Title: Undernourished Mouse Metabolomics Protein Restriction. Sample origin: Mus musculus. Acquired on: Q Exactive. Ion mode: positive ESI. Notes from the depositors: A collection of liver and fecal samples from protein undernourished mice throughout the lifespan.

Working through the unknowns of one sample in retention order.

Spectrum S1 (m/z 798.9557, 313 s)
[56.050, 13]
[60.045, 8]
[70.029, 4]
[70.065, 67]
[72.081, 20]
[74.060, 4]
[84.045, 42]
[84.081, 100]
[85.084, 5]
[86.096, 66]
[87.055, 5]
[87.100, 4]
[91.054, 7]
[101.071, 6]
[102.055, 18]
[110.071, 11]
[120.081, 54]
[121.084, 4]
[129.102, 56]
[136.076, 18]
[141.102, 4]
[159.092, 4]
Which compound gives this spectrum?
Small ions: 136.076 C8H10NO+, 129.102 C6H13N2O+, 120.081 C8H10N+, 110.071 C5H8N3+, 102.055 C4H8NO2+, 101.071 C4H9N2O+, 91.054 C7H7+, 86.096 C5H12N+, 84.081 C5H10N+, 84.045 C4H6NO+, 72.081 C4H10N+, 70.065 C4H8N+, 60.045 C2H6NO+, 56.050 C3H6N+. Often a marker: 136.076 (tyrosine immonium), 120.081 (phenylalanine immonium), 86.096 (leucine or isoleucine immonium); isomers are possible. No formula scored well. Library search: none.

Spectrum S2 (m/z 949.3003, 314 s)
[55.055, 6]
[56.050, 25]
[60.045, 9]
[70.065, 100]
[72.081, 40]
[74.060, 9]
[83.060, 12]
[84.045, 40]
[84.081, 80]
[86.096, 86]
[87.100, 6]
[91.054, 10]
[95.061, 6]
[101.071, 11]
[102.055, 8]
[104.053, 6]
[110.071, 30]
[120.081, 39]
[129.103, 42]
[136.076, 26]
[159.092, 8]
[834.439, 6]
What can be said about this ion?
Small ions: 159.092 C10H11N2+, 136.076 C8H10NO+, 129.103 C6H13N2O+, 120.081 C8H10N+, 110.071 C5H8N3+, 102.055 C4H8NO2+, 101.071 C4H9N2O+, 95.061 C5H7N2+, 91.054 C7H7+, 86.096 C5H12N+, 84.081 C5H10N+, 84.045 C4H6NO+, 83.060 C4H7N2+, 74.060 C3H8NO+, 72.081 C4H10N+, 70.065 C4H8N+, 60.045 C2H6NO+, 56.050 C3H6N+, 55.055 C4H7+. Often a marker: 136.076 (tyrosine immonium), 120.081 (phenylalanine immonium), 110.071 (histidine immonium); isomers are possible. No formula scored well. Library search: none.

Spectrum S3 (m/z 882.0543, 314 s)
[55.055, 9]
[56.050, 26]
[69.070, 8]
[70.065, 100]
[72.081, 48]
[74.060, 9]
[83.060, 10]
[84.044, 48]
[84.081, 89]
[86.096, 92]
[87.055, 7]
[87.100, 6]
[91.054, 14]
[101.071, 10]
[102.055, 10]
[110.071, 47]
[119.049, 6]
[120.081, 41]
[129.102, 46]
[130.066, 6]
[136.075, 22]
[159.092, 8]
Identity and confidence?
Small ions: 159.092 C10H11N2+, 130.066 C9H8N+, 129.102 C6H13N2O+, 120.081 C8H10N+, 110.071 C5H8N3+, 102.055 C4H8NO2+, 101.071 C4H9N2O+, 91.054 C7H7+, 87.055 C3H7N2O+, 86.096 C5H12N+, 84.081 C5H10N+, 84.044 C4H6NO+, 83.060 C4H7N2+, 74.060 C3H8NO+, 72.081 C4H10N+, 70.065 C4H8N+, 69.070 C5H9+, 56.050 C3H6N+, 55.055 C4H7+. Often a marker: 120.081 (phenylalanine immonium), 110.071 (histidine immonium), 86.096 (leucine or isoleucine immonium); isomers are possible. No formula scored well. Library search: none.

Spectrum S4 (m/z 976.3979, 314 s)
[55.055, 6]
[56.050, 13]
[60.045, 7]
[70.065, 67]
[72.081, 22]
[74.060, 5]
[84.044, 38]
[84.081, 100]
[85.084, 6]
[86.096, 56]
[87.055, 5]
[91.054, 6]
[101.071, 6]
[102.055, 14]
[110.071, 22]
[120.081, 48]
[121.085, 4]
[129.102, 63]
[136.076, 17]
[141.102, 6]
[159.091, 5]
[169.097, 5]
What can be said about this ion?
Small ions: 141.102 C7H13N2O+, 136.076 C8H10NO+, 129.102 C6H13N2O+, 120.081 C8H10N+, 110.071 C5H8N3+, 102.055 C4H8NO2+, 101.071 C4H9N2O+, 91.054 C7H7+, 86.096 C5H12N+, 84.081 C5H10N+, 84.044 C4H6NO+, 74.060 C3H8NO+, 72.081 C4H10N+, 70.065 C4H8N+, 60.045 C2H6NO+, 56.050 C3H6N+, 55.055 C4H7+. Often a marker: 136.076 (tyrosine immonium), 120.081 (phenylalanine immonium), 110.071 (histidine immonium); isomers are possible. No formula scored well. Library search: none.

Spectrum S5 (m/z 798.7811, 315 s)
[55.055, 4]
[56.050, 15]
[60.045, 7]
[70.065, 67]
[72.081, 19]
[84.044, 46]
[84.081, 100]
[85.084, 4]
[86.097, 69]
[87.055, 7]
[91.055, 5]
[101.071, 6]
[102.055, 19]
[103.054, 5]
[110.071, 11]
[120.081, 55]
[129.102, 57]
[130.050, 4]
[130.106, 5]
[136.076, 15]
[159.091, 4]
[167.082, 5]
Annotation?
Small ions: 136.076 C8H10NO+, 129.102 C6H13N2O+, 120.081 C8H10N+, 110.071 C5H8N3+, 103.054 C8H7+, 102.055 C4H8NO2+, 101.071 C4H9N2O+, 91.055 C7H7+, 87.055 C3H7N2O+, 86.097 C5H12N+, 84.081 C5H10N+, 84.044 C4H6NO+, 72.081 C4H10N+, 70.065 C4H8N+, 60.045 C2H6NO+, 56.050 C3H6N+. Often a marker: 120.081 (phenylalanine immonium), 86.097 (leucine or isoleucine immonium), 84.081 (lysine or pipecolate immonium); isomers are possible. No formula scored well. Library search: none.

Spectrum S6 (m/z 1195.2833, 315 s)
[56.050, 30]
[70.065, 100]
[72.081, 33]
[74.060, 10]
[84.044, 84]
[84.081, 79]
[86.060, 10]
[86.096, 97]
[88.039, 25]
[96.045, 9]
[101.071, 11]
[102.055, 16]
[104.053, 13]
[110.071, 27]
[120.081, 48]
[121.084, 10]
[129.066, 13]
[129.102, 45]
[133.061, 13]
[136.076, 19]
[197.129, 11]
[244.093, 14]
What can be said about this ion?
Small ions: 136.076 C8H10NO+, 129.102 C6H13N2O+, 129.066 C5H9N2O2+, 120.081 C8H10N+, 110.071 C5H8N3+, 102.055 C4H8NO2+, 101.071 C4H9N2O+, 96.045 C5H6NO+, 88.039 C3H6NO2+, 86.096 C5H12N+, 86.060 C4H8NO+, 84.081 C5H10N+, 84.044 C4H6NO+, 74.060 C3H8NO+, 72.081 C4H10N+, 70.065 C4H8N+, 56.050 C3H6N+. Often a marker: 136.076 (tyrosine immonium), 120.081 (phenylalanine immonium), 110.071 (histidine immonium); isomers are possible. No formula scored well. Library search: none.

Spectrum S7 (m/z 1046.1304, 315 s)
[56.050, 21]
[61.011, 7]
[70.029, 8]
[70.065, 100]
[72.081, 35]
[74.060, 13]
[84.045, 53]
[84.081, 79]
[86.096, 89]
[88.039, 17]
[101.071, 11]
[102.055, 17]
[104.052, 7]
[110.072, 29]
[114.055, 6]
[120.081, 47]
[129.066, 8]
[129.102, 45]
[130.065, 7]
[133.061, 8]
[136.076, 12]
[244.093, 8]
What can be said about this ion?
Small ions: 136.076 C8H10NO+, 130.065 C9H8N+, 129.102 C6H13N2O+, 129.066 C5H9N2O2+, 120.081 C8H10N+, 114.055 C5H8NO2+, 110.072 C5H8N3+, 102.055 C4H8NO2+, 101.071 C4H9N2O+, 88.039 C3H6NO2+, 86.096 C5H12N+, 84.081 C5H10N+, 84.045 C4H6NO+, 74.060 C3H8NO+, 72.081 C4H10N+, 70.065 C4H8N+, 70.029 C3H4NO+, 56.050 C3H6N+. Often a marker: 120.081 (phenylalanine immonium), 110.072 (histidine immonium), 86.096 (leucine or isoleucine immonium); isomers are possible. No formula scored well. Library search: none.

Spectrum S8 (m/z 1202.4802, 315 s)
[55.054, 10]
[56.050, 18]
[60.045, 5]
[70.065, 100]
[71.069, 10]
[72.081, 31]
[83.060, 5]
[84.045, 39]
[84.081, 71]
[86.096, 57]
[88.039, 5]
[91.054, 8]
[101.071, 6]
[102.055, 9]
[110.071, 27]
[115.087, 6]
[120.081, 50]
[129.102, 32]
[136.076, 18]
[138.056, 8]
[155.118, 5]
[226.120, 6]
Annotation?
Small ions: 155.118 C8H15N2O+, 136.076 C8H10NO+, 129.102 C6H13N2O+, 120.081 C8H10N+, 115.087 C5H11N2O+, 110.071 C5H8N3+, 102.055 C4H8NO2+, 101.071 C4H9N2O+, 91.054 C7H7+, 88.039 C3H6NO2+, 86.096 C5H12N+, 84.081 C5H10N+, 84.045 C4H6NO+, 83.060 C4H7N2+, 72.081 C4H10N+, 70.065 C4H8N+, 60.045 C2H6NO+, 56.050 C3H6N+, 55.054 C4H7+. Often a marker: 136.076 (tyrosine immonium), 120.081 (phenylalanine immonium), 110.071 (histidine immonium); isomers are possible. No formula scored well. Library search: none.

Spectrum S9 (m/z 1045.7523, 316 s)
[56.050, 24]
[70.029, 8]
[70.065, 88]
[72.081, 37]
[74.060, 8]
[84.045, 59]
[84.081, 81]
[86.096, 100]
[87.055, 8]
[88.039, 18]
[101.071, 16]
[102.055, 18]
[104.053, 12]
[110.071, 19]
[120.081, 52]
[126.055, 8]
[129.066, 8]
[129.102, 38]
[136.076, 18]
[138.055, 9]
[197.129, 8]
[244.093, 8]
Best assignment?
Small ions: 138.055 C7H8NO2+, 136.076 C8H10NO+, 129.102 C6H13N2O+, 129.066 C5H9N2O2+, 126.055 C6H8NO2+, 120.081 C8H10N+, 110.071 C5H8N3+, 102.055 C4H8NO2+, 101.071 C4H9N2O+, 88.039 C3H6NO2+, 87.055 C3H7N2O+, 86.096 C5H12N+, 84.081 C5H10N+, 84.045 C4H6NO+, 74.060 C3H8NO+, 72.081 C4H10N+, 70.065 C4H8N+, 70.029 C3H4NO+, 56.050 C3H6N+. Often a marker: 136.076 (tyrosine immonium), 120.081 (phenylalanine immonium), 110.071 (histidine immonium); isomers are possible. No formula scored well. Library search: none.

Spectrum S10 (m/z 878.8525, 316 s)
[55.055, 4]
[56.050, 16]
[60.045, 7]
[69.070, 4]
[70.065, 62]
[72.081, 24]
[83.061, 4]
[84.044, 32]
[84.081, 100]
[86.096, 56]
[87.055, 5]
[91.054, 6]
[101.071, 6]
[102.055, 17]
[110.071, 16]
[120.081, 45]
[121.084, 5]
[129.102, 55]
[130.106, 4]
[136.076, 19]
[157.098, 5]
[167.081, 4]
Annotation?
Small ions: 136.076 C8H10NO+, 129.102 C6H13N2O+, 120.081 C8H10N+, 110.071 C5H8N3+, 102.055 C4H8NO2+, 101.071 C4H9N2O+, 91.054 C7H7+, 87.055 C3H7N2O+, 86.096 C5H12N+, 84.081 C5H10N+, 84.044 C4H6NO+, 72.081 C4H10N+, 70.065 C4H8N+, 60.045 C2H6NO+, 56.050 C3H6N+. Often a marker: 136.076 (tyrosine immonium), 120.081 (phenylalanine immonium), 110.071 (histidine immonium); isomers are possible. No formula scored well. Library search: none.

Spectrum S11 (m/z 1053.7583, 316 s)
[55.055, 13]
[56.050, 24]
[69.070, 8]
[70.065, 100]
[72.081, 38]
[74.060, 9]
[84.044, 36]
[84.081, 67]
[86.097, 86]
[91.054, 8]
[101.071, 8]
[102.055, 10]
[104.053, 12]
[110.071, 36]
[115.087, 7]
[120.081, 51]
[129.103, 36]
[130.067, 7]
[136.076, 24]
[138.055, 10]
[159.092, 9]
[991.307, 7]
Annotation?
Small ions: 159.092 C10H11N2+, 138.055 C7H8NO2+, 136.076 C8H10NO+, 129.103 C6H13N2O+, 120.081 C8H10N+, 115.087 C5H11N2O+, 110.071 C5H8N3+, 102.055 C4H8NO2+, 101.071 C4H9N2O+, 91.054 C7H7+, 86.097 C5H12N+, 84.081 C5H10N+, 84.044 C4H6NO+, 74.060 C3H8NO+, 72.081 C4H10N+, 70.065 C4H8N+, 69.070 C5H9+, 56.050 C3H6N+, 55.055 C4H7+. Often a marker: 136.076 (tyrosine immonium), 120.081 (phenylalanine immonium), 110.071 (histidine immonium); isomers are possible. No formula scored well. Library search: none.

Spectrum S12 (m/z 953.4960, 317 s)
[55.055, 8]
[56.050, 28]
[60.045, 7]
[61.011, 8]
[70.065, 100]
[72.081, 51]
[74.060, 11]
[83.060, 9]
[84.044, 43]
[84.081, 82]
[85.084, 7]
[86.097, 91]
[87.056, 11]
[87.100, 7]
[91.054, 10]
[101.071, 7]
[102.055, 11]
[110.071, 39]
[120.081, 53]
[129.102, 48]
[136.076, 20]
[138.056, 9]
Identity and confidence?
Small ions: 138.056 C7H8NO2+, 136.076 C8H10NO+, 129.102 C6H13N2O+, 120.081 C8H10N+, 110.071 C5H8N3+, 102.055 C4H8NO2+, 101.071 C4H9N2O+, 91.054 C7H7+, 87.056 C3H7N2O+, 86.097 C5H12N+, 84.081 C5H10N+, 84.044 C4H6NO+, 83.060 C4H7N2+, 74.060 C3H8NO+, 72.081 C4H10N+, 70.065 C4H8N+, 60.045 C2H6NO+, 56.050 C3H6N+, 55.055 C4H7+. Often a marker: 136.076 (tyrosine immonium), 120.081 (phenylalanine immonium), 110.071 (histidine immonium); isomers are possible. No formula scored well. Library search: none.

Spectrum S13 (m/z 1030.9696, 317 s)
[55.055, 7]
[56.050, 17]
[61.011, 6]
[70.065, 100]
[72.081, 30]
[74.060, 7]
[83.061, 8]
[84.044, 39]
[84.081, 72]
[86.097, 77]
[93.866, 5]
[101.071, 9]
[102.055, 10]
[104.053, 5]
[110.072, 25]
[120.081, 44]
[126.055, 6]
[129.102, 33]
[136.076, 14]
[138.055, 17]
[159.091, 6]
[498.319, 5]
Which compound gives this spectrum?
Small ions: 159.091 C10H11N2+, 138.055 C7H8NO2+, 136.076 C8H10NO+, 129.102 C6H13N2O+, 126.055 C6H8NO2+, 120.081 C8H10N+, 102.055 C4H8NO2+, 101.071 C4H9N2O+, 86.097 C5H12N+, 84.081 C5H10N+, 84.044 C4H6NO+, 83.061 C4H7N2+, 74.060 C3H8NO+, 72.081 C4H10N+, 70.065 C4H8N+, 56.050 C3H6N+, 55.055 C4H7+. Often a marker: 120.081 (phenylalanine immonium), 86.097 (leucine or isoleucine immonium), 84.081 (lysine or pipecolate immonium); isomers are possible. No formula scored well. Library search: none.

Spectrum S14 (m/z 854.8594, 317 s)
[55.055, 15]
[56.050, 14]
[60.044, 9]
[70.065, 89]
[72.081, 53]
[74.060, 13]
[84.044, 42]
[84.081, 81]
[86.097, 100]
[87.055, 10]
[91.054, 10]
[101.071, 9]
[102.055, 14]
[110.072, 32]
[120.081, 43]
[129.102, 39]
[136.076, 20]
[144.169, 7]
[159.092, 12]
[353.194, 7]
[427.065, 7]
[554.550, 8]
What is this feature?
Small ions: 159.092 C10H11N2+, 136.076 C8H10NO+, 129.102 C6H13N2O+, 120.081 C8H10N+, 102.055 C4H8NO2+, 101.071 C4H9N2O+, 91.054 C7H7+, 87.055 C3H7N2O+, 86.097 C5H12N+, 84.081 C5H10N+, 84.044 C4H6NO+, 74.060 C3H8NO+, 72.081 C4H10N+, 70.065 C4H8N+, 60.044 C2H6NO+, 56.050 C3H6N+, 55.055 C4H7+. Often a marker: 136.076 (tyrosine immonium), 120.081 (phenylalanine immonium), 86.097 (leucine or isoleucine immonium); isomers are possible. No formula scored well. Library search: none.

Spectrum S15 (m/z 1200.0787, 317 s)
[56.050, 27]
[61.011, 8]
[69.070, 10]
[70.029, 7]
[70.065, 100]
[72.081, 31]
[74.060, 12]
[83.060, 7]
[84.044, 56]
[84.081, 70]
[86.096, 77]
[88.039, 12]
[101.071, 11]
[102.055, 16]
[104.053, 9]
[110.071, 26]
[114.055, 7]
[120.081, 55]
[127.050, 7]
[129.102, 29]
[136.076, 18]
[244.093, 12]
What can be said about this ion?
Small ions: 136.076 C8H10NO+, 129.102 C6H13N2O+, 127.050 C5H7N2O2+, 120.081 C8H10N+, 114.055 C5H8NO2+, 110.071 C5H8N3+, 102.055 C4H8NO2+, 101.071 C4H9N2O+, 88.039 C3H6NO2+, 86.096 C5H12N+, 84.081 C5H10N+, 84.044 C4H6NO+, 83.060 C4H7N2+, 74.060 C3H8NO+, 72.081 C4H10N+, 70.065 C4H8N+, 70.029 C3H4NO+, 69.070 C5H9+, 56.050 C3H6N+. Often a marker: 136.076 (tyrosine immonium), 120.081 (phenylalanine immonium), 110.071 (histidine immonium); isomers are possible. No formula scored well. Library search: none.
